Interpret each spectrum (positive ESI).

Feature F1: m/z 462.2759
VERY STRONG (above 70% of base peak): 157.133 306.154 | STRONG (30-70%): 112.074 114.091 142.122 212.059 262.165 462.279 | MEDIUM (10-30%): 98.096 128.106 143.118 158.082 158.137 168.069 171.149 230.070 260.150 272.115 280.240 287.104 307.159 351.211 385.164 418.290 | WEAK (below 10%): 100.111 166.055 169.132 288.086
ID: Precursor loses CO2 to 418.290. Small ions: 100.111 C6H14N+, 98.096 C6H12N+. Retention 4.0 min.

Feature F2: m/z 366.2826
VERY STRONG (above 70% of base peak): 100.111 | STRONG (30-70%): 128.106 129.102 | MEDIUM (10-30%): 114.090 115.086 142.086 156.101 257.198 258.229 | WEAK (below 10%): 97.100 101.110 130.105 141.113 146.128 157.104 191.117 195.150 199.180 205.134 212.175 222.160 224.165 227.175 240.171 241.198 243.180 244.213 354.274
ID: Small ions: 115.086 C5H11N2O+, 100.111 C6H14N+. Ranked ion formulas (unconfirmed): C19H36N5O2+ (score 0.10, explains 92%). Retention 6.0 min.

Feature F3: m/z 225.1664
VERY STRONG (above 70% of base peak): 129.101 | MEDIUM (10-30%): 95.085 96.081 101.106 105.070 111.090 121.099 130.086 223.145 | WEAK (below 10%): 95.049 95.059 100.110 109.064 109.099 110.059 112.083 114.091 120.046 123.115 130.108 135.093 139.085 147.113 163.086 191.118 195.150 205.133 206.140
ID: Small ions: 101.106 C5H13N2+, 100.110 C6H14N+. Retention 6.2 min.

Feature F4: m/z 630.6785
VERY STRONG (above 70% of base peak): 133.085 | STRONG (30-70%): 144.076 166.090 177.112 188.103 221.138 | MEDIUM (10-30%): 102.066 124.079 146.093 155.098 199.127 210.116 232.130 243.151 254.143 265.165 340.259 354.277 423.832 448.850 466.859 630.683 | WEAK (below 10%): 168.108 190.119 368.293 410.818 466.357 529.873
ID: Unknown. Retention 6.8 min.

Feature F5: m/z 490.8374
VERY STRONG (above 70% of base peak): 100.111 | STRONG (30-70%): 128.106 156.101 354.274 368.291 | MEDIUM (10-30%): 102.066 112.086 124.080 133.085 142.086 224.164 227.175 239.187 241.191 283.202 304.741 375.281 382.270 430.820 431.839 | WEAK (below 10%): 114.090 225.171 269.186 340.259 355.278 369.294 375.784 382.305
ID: Precursor loses C2H4O2 to 430.820. Small ions: 100.111 C6H14N+. Retention 7.5 min.

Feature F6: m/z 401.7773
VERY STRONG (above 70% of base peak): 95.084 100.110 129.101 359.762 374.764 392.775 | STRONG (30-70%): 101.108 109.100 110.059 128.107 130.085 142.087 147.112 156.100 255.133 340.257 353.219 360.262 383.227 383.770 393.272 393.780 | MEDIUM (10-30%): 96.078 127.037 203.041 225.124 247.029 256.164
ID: Precursor loses H2O to 383.770, HCN to 374.764. Small ions: 142.087 C7H12NO2+, 101.108 C5H13N2+, 100.110 C6H14N+. Retention 7.8 min.

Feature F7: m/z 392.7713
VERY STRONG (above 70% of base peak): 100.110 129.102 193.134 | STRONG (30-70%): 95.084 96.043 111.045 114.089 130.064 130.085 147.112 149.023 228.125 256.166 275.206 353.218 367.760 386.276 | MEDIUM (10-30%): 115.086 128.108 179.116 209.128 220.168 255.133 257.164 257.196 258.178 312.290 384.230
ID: Small ions: 115.086 C5H11N2O+, 100.110 C6H14N+. Retention 7.9 min.

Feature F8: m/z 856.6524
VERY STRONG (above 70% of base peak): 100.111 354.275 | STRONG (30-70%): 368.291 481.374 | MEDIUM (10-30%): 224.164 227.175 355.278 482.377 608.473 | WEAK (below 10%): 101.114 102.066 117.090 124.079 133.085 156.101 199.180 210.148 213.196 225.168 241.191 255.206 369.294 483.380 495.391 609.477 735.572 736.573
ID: Best ion formula, uncertain: C48H86N7O6+. Retention 9.7 min.
Assigned peaks: 100.111: C6H14N+; 156.101: C8H14NO2+; 199.180: C11H23N2O+; 210.148: C12H20NO2+; 224.164: C13H22NO2+

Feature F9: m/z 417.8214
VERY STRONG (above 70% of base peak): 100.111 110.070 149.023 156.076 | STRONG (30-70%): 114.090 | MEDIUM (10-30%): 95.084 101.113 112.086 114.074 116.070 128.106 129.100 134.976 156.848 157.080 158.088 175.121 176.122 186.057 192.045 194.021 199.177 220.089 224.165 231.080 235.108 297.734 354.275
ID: Small ions: 116.070 C5H10NO2+, 100.111 C6H14N+. Retention 10.0 min.

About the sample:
Organism or sample type: Photorhabdus or Xenorhabdus
MS platform: impact
Preparation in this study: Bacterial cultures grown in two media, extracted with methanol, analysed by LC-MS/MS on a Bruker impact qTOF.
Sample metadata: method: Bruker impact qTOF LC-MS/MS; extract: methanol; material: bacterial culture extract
Data set: PhotoXeno Thai screen
